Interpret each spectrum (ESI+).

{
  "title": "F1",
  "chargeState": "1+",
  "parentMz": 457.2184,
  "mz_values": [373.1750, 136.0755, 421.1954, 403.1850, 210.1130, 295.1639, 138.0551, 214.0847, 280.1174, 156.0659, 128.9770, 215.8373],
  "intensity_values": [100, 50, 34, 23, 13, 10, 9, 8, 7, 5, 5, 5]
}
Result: Ion C21H33N2O9+, likely [M+H]+ of C21H32N2O9; structure open. Likely class: Carboxylic acids and derivatives. Confidence 0.89. Retention time: 95 s.
Annotated peaks: 421.1954 = C21H29N2O7+; 403.1850 = C21H27N2O6+; 373.1750 = C20H25N2O5+; 295.1639 = C15H23N2O4+; 280.1174 = C14H18NO5+; 210.1130 = C11H16NO3+; 156.0659 = C7H10NO3+; 138.0551 = C7H8NO2+; 136.0755 = C8H10NO+

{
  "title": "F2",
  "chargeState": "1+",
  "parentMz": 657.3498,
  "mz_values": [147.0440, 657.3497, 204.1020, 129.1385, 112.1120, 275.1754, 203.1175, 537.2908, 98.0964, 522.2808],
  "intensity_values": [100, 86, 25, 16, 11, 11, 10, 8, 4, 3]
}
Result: Best ion formula, uncertain: C34H49N4O9+. Confidence 0.74. Retention time: 96 s.
Annotated peaks: 657.3497 = C34H49N4O9+ (precursor); 537.2908 = C26H41N4O8+; 275.1754 = C16H23N2O2+; 204.1020 = C12H14NO2+; 203.1175 = C12H15N2O+; 147.0440 = C9H7O2+; 129.1385 = C7H17N2+; 112.1120 = C7H14N+
Chance of each structure for C34H48N4O9 [M+H]+: O=C1CC(c2ccc(O)cc2)NCCCNCCCCN(C(=O)C=Cc2ccc(OC3OC(CO)C(O)C(O)C3O)cc2)CCCN1 (in silico): 0.11; O=C1CC(c2ccc(OC3OC(CO)C(O)C(O)C3O)cc2)NCCCNCCCCN(C(=O)C=Cc2ccc(O)cc2)CCCN1 (in silico): 0.03; not listed: 0.86

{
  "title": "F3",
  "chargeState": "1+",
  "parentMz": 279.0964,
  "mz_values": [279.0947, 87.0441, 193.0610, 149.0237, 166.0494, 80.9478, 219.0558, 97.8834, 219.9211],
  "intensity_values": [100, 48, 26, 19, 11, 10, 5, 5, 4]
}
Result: Ranked ion formulas (unconfirmed): C13H15N2O5+, score 0.27. Small ions: 87.0441 C4H7O2+. Retention time: 96 s.

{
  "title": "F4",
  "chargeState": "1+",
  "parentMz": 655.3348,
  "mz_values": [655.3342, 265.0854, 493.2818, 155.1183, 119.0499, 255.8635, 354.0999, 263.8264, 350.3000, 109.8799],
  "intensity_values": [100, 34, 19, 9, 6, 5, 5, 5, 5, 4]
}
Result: Ion C34H47N4O9+, likely [M+H]+ of C34H46N4O9; structure open. This scan alone may not settle the call. Confidence 0.83. Retention time: 101 s.
Annotated peaks: 655.3342 = C34H47N4O9+ (precursor); 493.2818 = C28H37N4O4+; 354.0999 = C22H14N2O3+•; 265.0854 = C17H13O3+; 155.1183 = C8H15N2O+; 119.0499 = C8H7O+

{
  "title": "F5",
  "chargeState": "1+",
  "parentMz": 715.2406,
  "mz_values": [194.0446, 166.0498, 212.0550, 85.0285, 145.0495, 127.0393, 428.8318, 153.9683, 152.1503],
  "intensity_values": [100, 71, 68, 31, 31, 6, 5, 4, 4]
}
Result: [M+NH4]+ of C27H39NO20; a weak lead is HMBOA dihexose, COc1ccc2c(c1)OC(OC1OC(CO)C(O)C(OC3OC(CO)C(OC4OC(CO)C(O)C(O)C4O)C(O)C3O)C1O)C(=O)N2O or something close to it. Likely class: Benzoxazines. Confidence 0.52. Retention time: 101 s.
Annotated peaks: 212.0550 = C9H10NO5+; 194.0446 = C9H8NO4+; 166.0498 = C8H8NO3+; 145.0495 = C6H9O4+; 127.0393 = C6H7O3+; 85.0285 = C4H5O2+
Chance of each structure for C27H39NO20 [M+NH4]+: HMBOA dihexose, COc1ccc2c(c1)OC(OC1OC(CO)C(O)C(OC3OC(CO)C(OC4OC(CO)C(O)C(O)C4O)C(O)C3O)C1O)C(=O)N2O: 0.23; not listed: 0.77

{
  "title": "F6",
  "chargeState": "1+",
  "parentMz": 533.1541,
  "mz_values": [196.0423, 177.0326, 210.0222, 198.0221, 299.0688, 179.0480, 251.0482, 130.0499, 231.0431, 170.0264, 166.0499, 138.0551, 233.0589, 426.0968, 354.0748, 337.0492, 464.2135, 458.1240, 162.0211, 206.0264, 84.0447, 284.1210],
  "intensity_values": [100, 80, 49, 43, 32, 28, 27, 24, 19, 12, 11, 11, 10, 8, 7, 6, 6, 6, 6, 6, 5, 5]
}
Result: Ion C20H29N4O11S+, likely [M+H]+ of C20H28N4O11S; structure open. Likely class: Carboxylic acids and derivatives. Confidence 0.79. Retention time: 101 s.
Annotated peaks: 458.1240 = C18H24N3O9S+; 426.0968 = C17H20N3O8S+; 354.0748 = C14H16N3O6S+; 337.0492 = C14H13N2O6S+; 299.0688 = C12H15N2O5S+; 284.1210 = C16H18N3S+; 210.0222 = C9H8NO3S+; 198.0221 = C8H8NO3S+; 196.0423 = C9H10NO2S+; 179.0480 = C5H11N2O3S+; 170.0264 = C7H8NO2S+; 166.0499 = C8H8NO3+; 138.0551 = C7H8NO2+; 130.0499 = C5H8NO3+; 84.0447 = C4H6NO+

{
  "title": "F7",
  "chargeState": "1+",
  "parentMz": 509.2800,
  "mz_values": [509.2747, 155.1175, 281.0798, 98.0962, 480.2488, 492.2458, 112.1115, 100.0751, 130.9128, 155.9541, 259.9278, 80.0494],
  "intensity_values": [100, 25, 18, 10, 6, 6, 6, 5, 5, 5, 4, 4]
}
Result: Small ions: 112.1115 C7H14N+, 98.0962 C6H12N+, 80.0494 C5H6N+. Retention time: 106 s.

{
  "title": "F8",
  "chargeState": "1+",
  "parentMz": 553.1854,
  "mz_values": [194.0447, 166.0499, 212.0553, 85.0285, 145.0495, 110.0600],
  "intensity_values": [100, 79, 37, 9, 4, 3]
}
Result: [M+NH4]+ of C21H29NO15; a weak lead is DIBOA dihexose, COc1ccc2c(c1)OC(OC1OC(CO)C(O)C(OC3OC(CO)C(O)C(O)C3O)C1O)C(=O)N2O or something close to it. Likely class: Benzoxazines. Confidence 0.53. Retention time: 107 s.
Annotated peaks: 212.0553 = C9H10NO5+; 194.0447 = C9H8NO4+; 166.0499 = C8H8NO3+; 145.0495 = C6H9O4+; 85.0285 = C4H5O2+
Chance of each structure for C21H29NO15 [M+NH4]+: DIBOA dihexose, COc1ccc2c(c1)OC(OC1OC(CO)C(O)C(OC3OC(CO)C(O)C(O)C3O)C1O)C(=O)N2O: 0.26; COc1ccc2c(c1)OC(OC1OC(CO)C(O)C(O)C1O)C(=O)N2OC1OC(CO)C(O)C(O)C1O: 0.13; COc1ccc2c(c1)OC(OC1OC(COC3OC(CO)C(O)C(O)C3O)C(O)C(O)C1O)C(=O)N2O (in silico): 0.05; COc1ccc2c(c1)OC(OC1OC(CO)C(OC3OC(CO)C(O)C(O)C3O)C(O)C1O)C(=O)N2O (in silico): 0.03; DIMBOA + O-Hex-Hex, COc1ccc2c(c1)OC(OC1OC(CO)C(O)C(O)C1OC1OC(CO)C(O)C(O)C1O)C(=O)N2O (in silico): 0.03; not listed: 0.50

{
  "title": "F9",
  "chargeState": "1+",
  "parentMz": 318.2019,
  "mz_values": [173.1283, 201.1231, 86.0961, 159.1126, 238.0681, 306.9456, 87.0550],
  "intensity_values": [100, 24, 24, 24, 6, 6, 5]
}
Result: [M+H]+ of C14H27N3O5; a weak lead is Ser-Val-Leu, CC(C)CC(NC(=O)C(NC(=O)C(N)CO)C(C)C)C(=O)O or something close to it. Likely class: Carboxylic acids and derivatives. Confidence 0.51. Retention time: 108 s.
Annotated peaks: 201.1231 = C9H17N2O3+; 173.1283 = C8H17N2O2+; 159.1126 = C7H15N2O2+; 87.0550 = C3H7N2O+; 86.0961 = C5H12N+
Chance of each structure for C14H27N3O5 [M+H]+: Ser-Val-Ile, CCC(C)C(NC(=O)C(NC(=O)C(N)CO)C(C)C)C(=O)O: 0.20; Ser-Val-Leu, CC(C)CC(NC(=O)C(NC(=O)C(N)CO)C(C)C)C(=O)O: 0.15; Ser-Leu-Val, CC(C)CC(NC(=O)C(N)CO)C(=O)NC(C(=O)O)C(C)C: 0.07; not listed: 0.58

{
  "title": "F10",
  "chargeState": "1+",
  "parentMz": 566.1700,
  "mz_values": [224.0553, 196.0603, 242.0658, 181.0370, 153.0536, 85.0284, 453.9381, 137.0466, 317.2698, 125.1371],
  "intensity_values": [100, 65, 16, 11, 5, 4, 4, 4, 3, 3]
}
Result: Ion C22H32NO16+, likely [M+H]+ of C22H31NO16; structure open. Confidence 0.82. Retention time: 109 s.
Annotated peaks: 242.0658 = C10H12NO6+; 224.0553 = C10H10NO5+; 196.0603 = C9H10NO4+; 181.0370 = C8H7NO4+•; 85.0284 = C4H5O2+

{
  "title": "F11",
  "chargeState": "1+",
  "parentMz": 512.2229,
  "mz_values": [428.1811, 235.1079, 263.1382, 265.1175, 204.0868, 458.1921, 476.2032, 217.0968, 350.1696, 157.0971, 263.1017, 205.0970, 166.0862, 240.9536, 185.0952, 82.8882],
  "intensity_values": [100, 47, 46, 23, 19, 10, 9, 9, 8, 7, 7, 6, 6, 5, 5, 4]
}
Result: Ion C23H34N3O10+, likely [M+H]+ of C23H33N3O10; structure open. Confidence 0.87. Retention time: 111 s.
Annotated peaks: 476.2032 = C23H30N3O8+; 458.1921 = C23H28N3O7+; 428.1811 = C22H26N3O6+; 350.1696 = C17H24N3O5+; 265.1175 = C13H17N2O4+; 263.1382 = C14H19N2O3+; 263.1017 = C13H15N2O4+; 235.1079 = C12H15N2O3+; 217.0968 = C12H13N2O2+; 205.0970 = C11H13N2O2+; 204.0868 = C8H14NO5+; 185.0952 = C13H13O+; 166.0862 = C9H12NO2+; 157.0971 = C7H13N2O2+
Chance of each structure for C23H33N3O10 [M+H]+: O=C(O)C(Cc1ccccc1)NC(=O)C1CCCN1C(=O)C(CO)NCC(=O)C(O)C(O)C(O)CO (in silico): 0.21; not listed: 0.79

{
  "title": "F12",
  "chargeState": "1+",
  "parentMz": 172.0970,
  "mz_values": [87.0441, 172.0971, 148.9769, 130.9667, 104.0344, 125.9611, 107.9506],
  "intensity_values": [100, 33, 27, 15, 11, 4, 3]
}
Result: Ion formula C8H14NO3+; adduct and structure open. This scan alone may not settle the call. Confidence 0.97. Retention time: 112 s.
Annotated peaks: 172.0971 = C8H14NO3+ (precursor); 104.0344 = C3H6NO3+; 87.0441 = C4H7O2+

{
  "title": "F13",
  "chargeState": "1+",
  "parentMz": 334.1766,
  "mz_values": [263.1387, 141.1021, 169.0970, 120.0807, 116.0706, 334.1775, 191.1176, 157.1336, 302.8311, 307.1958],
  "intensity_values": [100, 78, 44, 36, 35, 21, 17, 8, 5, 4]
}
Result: [M+H]+ of C17H23N3O4; probably Ala-Pro-Phe, CC(N)C(=O)N1CCCC1C(=O)NC(Cc1ccccc1)C(=O)O or a near isomer. Confidence 0.74. Retention time: 113 s.
Annotated peaks: 334.1775 = C17H24N3O4+ (precursor); 263.1387 = C14H19N2O3+; 191.1176 = C11H15N2O+; 169.0970 = C8H13N2O2+; 157.1336 = C8H17N2O+; 141.1021 = C7H13N2O+; 120.0807 = C8H10N+; 116.0706 = C5H10NO2+
Chance of each structure for C17H23N3O4 [M+H]+: Ala-Pro-Phe, CC(N)C(=O)N1CCCC1C(=O)NC(Cc1ccccc1)C(=O)O: 0.74; not listed: 0.26

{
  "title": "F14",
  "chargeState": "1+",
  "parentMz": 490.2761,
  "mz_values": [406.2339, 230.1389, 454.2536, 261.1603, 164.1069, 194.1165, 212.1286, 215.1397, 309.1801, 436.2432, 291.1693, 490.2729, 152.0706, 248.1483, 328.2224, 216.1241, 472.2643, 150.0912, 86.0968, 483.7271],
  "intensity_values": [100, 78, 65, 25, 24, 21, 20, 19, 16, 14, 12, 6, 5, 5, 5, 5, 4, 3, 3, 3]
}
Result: Ion C22H40N3O9+, likely [M+H]+ of C22H39N3O9; structure open. Likely class: Carboxylic acids and derivatives. Confidence 0.78. Retention time: 113 s.
Annotated peaks: 490.2729 = C22H40N3O9+ (precursor); 454.2536 = C22H36N3O7+; 436.2432 = C22H34N3O6+; 406.2339 = C21H32N3O5+; 328.2224 = C16H30N3O4+; 309.1801 = C16H25N2O4+; 261.1603 = C15H21N2O2+; 248.1483 = C11H22NO5+; 230.1389 = C11H20NO4+; 216.1241 = C10H18NO4+; 215.1397 = C10H19N2O3+; 212.1286 = C11H18NO3+; 164.1069 = C10H14NO+; 152.0706 = C8H10NO2+

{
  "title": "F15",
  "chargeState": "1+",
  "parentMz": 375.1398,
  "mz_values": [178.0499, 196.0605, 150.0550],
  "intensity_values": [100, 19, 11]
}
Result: [M+NH4]+ of C15H19NO9; a weak lead is HMBOA + O-Hex, COc1ccc2c(c1)OC(OC1OC(CO)C(O)C(O)C1O)C(=O)N2 or something close to it. Confidence 0.70. Retention time: 117 s.
Annotated peaks: 196.0605 = C9H10NO4+; 178.0499 = C9H8NO3+; 150.0550 = C8H8NO2+
Chance of each structure for C15H19NO9 [M+NH4]+: HMBOA + O-Hex, COc1ccc2c(c1)OC(OC1OC(CO)C(O)C(O)C1O)C(=O)N2: 0.70; CON1C(=O)C(OC2OC(CO)C(O)C(O)C2O)Oc2ccccc21: 0.05; COc1ccc2c(c1)OC(C1OC(CO)C(O)C(O)C1O)C(=O)N2O: 0.04; not listed: 0.21

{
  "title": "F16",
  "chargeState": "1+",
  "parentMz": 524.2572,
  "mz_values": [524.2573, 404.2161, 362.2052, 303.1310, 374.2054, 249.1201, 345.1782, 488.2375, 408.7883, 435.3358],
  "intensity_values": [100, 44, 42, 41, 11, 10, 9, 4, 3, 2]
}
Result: Best ion formula, uncertain: C23H39N3NaO9+. Confidence 0.51. Retention time: 119 s.
Annotated peaks: 524.2573 = C23H39N3NaO9+ (precursor); 374.2054 = C18H29N3NaO4+; 362.2052 = C17H29N3NaO4+; 345.1782 = C17H26N2NaO4+; 303.1310 = C14H20N2NaO4+; 249.1201 = C11H18N2NaO3+

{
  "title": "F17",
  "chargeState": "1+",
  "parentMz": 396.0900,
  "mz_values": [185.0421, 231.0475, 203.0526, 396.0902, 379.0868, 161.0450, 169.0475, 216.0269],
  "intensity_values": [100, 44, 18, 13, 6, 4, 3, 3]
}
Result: [M+Na]+ of C15H19NO10; probably DIMBOA + O-Hex, COc1ccc2c(c1)OC(OC1OC(CO)C(O)C(O)C1O)C(=O)N2O or a near isomer. Confidence 0.86. Retention time: 119 s.
Annotated peaks: 396.0902 = C15H19NNaO10+ (precursor); 231.0475 = C7H12NaO7+; 203.0526 = C6H12NaO6+; 185.0421 = C6H10NaO5+
Chance of each structure for C15H19NO10 [M+Na]+: DIMBOA + O-Hex, COc1ccc2c(c1)OC(OC1OC(CO)C(O)C(O)C1O)C(=O)N2O: 0.86; not listed: 0.14

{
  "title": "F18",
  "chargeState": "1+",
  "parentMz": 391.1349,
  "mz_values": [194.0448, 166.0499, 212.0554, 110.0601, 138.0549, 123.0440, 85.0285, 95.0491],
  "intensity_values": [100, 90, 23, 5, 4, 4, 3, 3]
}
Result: [M+NH4]+ of C15H19NO10; probably DIMBOA + O-Hex, COc1ccc2c(c1)OC(OC1OC(CO)C(O)C(O)C1O)C(=O)N2O or a near isomer. Likely class: Organooxygen compounds. Confidence 0.90. Retention time: 120 s.
Annotated peaks: 212.0554 = C9H10NO5+; 194.0448 = C9H8NO4+; 166.0499 = C8H8NO3+; 138.0549 = C7H8NO2+; 110.0601 = C6H8NO+
Chance of each structure for C15H19NO10 [M+NH4]+: DIMBOA + O-Hex, COc1ccc2c(c1)OC(OC1OC(CO)C(O)C(O)C1O)C(=O)N2O: 0.90; not listed: 0.10

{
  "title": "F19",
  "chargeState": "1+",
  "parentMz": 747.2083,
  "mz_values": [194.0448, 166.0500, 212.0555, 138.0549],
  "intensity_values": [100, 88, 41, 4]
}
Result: Best ion formula, uncertain: C30H39N2O20+. Likely class: Organooxygen compounds. Confidence 0.88. Retention time: 120 s.
Annotated peaks: 212.0555 = C9H10NO5+; 194.0448 = C9H8NO4+; 166.0500 = C8H8NO3+; 138.0549 = C7H8NO2+
Chance of each structure for C15H19NO10 [2M+H]+: DIMBOA + O-Hex, COc1ccc2c(c1)OC(OC1OC(CO)C(O)C(O)C1O)C(=O)N2O: 0.30; not listed: 0.70

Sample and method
Mass spectrometer: Q-Exactive
Run type: blank
Dataset: Corn Time Laps II
Keywords: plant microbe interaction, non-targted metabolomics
